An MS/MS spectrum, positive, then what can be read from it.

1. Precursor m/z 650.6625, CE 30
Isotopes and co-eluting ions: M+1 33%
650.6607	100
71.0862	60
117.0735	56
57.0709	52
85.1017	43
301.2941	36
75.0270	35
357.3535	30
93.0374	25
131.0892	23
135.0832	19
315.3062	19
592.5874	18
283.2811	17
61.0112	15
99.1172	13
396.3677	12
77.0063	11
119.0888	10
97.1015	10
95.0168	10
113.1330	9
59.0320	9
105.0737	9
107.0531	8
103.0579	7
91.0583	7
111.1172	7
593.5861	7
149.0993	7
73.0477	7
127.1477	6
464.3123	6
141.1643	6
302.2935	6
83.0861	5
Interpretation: Fragments with one fitting formula: 141.1643 C10H21+, 113.1330 C8H17+, 111.1172 C8H15+, 99.1172 C7H15+, 97.1015 C7H13+, 85.1017 C6H13+, 83.0861 C6H11+, 71.0862 C5H11+. No formula scored well. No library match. Retention 17.8 min.

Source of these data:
Organism or sample type: Homo sapiens
Acquired on: Agilent 6545 QTOF
Extract: 80% methanol
Strain: MDA-MB-231
Genotype: control (empty vector)
Material: breast cancer cells
Sample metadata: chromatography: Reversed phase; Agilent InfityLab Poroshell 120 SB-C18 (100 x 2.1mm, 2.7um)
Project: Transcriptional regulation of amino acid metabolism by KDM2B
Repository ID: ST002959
